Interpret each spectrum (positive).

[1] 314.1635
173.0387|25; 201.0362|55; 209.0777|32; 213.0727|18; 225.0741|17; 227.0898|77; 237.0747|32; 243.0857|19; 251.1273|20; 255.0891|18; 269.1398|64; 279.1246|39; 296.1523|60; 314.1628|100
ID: Mass differences fit H2O to 296.1523, H2O + NH3 to 279.1246, C3H9N to 255.0891. Retention 3.8 min.

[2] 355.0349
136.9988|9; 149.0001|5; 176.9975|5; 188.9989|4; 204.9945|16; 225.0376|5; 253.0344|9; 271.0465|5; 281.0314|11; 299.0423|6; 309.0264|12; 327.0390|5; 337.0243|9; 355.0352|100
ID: Mass differences fit H2O to 337.0243, CO to 327.0390. Retention 3.5 min.

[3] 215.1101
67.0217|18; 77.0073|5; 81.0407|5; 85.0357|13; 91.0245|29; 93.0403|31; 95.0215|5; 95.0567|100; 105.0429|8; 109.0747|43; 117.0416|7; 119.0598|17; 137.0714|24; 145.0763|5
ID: Unassigned. Retention 3.9 min.

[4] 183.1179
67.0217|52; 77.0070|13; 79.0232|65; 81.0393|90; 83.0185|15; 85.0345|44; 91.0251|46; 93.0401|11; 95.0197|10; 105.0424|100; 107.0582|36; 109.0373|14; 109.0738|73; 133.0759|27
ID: Unassigned. Retention 3.9 min.

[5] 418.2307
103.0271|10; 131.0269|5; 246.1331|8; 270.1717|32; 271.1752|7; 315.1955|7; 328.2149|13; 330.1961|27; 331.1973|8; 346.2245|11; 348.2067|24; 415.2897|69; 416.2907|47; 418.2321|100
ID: Unknown. Retention 3.7 min.

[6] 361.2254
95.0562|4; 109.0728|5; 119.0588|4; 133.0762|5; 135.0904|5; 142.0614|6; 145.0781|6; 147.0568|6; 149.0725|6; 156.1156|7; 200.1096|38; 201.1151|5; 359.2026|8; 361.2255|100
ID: Fragments with one fitting formula: 133.0762 C8H9N2+. Retention 3.7 min.

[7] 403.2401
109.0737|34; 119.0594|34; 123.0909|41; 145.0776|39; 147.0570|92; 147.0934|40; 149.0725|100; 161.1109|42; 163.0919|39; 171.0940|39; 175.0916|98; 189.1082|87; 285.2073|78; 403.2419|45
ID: Fragments with one fitting formula: 123.0909 C7H11N2+. Retention 4.3 min.

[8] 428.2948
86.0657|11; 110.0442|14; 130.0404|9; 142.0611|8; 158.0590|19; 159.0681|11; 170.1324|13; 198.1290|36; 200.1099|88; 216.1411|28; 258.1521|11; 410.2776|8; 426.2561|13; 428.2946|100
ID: Fragments with one fitting formula: 142.0611 C5H8N3O2+. Retention 3.6 min.

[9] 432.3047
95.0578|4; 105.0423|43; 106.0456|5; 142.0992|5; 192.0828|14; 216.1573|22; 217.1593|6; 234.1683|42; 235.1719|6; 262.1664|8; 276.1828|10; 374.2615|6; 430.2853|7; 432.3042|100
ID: Unassigned. Retention 3.9 min.

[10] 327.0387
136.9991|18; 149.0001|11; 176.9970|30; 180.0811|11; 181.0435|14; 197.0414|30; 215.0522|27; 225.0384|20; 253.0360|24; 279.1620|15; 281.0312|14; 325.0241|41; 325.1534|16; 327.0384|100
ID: Not annotated. Retention 3.6 min.

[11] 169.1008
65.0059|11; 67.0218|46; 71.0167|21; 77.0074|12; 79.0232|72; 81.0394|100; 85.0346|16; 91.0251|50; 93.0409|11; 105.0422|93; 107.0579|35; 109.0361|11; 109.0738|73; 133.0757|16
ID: Unknown. Retention 3.4 min.

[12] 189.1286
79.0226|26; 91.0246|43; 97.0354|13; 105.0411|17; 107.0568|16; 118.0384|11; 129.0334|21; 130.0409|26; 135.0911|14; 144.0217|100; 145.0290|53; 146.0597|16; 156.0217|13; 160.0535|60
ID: Not annotated. Retention 3.5 min.

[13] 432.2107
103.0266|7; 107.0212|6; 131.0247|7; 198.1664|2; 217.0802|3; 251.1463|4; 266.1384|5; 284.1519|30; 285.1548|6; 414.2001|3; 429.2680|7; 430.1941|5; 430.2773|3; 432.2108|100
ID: Mass differences fit H2O to 414.2001. Retention 3.7 min.

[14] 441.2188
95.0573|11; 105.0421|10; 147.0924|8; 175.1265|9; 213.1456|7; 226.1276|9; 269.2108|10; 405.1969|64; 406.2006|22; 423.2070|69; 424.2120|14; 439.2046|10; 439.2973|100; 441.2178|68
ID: Mass differences fit H2O to 423.2070, 2 H2O to 405.1969. Retention 4.2 min.

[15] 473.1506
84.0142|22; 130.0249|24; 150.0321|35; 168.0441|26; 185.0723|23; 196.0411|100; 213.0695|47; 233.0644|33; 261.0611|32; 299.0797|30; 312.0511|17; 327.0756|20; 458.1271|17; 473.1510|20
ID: Reads as calcium adduct ion (CaC18H31N3O7S+). Retention 4.1 min.

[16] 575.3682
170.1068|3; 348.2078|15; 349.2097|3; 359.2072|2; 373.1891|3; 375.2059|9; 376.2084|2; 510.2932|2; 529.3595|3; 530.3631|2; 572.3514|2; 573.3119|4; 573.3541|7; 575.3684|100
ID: Mass differences fit CH2O2 to 529.3595. Retention 3.9 min.

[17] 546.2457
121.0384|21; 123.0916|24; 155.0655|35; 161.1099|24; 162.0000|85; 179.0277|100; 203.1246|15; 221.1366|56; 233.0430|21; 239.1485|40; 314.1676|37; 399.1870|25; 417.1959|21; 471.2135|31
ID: Mass differences fit C2H5NO2 to 471.2135. Fragments with one fitting formula: 123.0916 C7H11N2+. Retention 3.6 min.

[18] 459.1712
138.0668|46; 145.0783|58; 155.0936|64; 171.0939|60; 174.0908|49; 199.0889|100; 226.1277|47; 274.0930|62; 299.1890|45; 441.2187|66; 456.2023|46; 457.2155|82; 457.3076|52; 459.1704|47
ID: No confident match or formula. Retention 3.8 min.

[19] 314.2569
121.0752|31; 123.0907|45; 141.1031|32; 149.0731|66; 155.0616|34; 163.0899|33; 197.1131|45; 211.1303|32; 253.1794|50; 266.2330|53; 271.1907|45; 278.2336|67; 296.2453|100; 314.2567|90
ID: Mass differences fit H2O to 296.2453. Fragments with one fitting formula: 121.0752 C7H9N2+. Retention 4.1 min.

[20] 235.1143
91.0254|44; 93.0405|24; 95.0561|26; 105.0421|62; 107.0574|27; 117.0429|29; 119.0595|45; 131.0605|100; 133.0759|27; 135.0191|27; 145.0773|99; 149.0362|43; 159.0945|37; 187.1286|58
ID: Unassigned. Retention 3.5 min.

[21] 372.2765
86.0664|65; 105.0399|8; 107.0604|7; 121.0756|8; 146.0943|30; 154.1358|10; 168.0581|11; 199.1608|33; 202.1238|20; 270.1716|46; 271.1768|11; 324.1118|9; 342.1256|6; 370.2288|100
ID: Fragments with one fitting formula: 121.0756 C7H9N2+, 107.0604 C6H7N2+. Retention 3.5 min.

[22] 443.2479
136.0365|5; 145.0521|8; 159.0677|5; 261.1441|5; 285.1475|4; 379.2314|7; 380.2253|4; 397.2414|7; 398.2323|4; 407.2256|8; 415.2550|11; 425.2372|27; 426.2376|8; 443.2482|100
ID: Mass differences fit H2O to 425.2372, 2 H2O to 407.2256, CH2O2 to 397.2414, CH2O2 + H2O to 379.2314. Retention 3.7 min.

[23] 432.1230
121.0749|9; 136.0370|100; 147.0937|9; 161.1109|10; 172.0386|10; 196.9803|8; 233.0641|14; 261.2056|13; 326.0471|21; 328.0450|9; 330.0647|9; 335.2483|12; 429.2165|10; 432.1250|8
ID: No annotation. Retention 4.3 min.

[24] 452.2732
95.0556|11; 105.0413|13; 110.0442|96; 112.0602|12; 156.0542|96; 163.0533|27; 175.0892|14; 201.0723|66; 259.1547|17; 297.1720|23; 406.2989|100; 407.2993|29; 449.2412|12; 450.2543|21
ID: Not annotated. Retention 3.7 min.

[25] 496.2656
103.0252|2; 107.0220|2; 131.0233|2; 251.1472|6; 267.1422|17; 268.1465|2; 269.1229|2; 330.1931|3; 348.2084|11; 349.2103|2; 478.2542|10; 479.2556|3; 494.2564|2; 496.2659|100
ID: Mass differences fit H2O to 478.2542. Candidate ion formulas, none certain: C24H38N3O8+, score 0.54. Top candidate: [M+H]+ of C24H37N3O8. Retention 3.7 min.

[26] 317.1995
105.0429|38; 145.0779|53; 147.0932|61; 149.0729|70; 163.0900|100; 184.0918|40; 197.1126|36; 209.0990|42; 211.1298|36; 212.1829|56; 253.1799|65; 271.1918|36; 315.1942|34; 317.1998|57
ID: Unknown. Retention 3.7 min.

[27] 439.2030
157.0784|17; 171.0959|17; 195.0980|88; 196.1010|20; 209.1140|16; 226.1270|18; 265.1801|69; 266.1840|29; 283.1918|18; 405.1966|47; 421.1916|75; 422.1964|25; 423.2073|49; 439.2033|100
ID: Mass differences fit H2O to 421.1916. Retention 4.2 min.

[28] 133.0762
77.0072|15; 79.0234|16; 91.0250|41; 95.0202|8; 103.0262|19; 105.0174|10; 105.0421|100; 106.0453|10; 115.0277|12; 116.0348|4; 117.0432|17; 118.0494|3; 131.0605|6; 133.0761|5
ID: Tentative composition C8H9N2+. Possibly formed in the source. Much of the strong signal is not assigned to this ion. Retention 3.3 min.

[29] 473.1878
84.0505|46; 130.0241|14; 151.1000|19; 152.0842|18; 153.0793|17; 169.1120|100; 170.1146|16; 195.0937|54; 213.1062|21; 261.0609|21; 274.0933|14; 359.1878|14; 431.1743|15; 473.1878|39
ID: Unassigned. Retention 3.8 min.

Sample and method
Species: Suillus umbonatus
Mass spectrometer: impact HD
Setting: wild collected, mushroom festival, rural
Material: mushroom fruiting body tissue
Extract: methanol
Data set: Mount Pisgah Mushrooms 2019 Samples
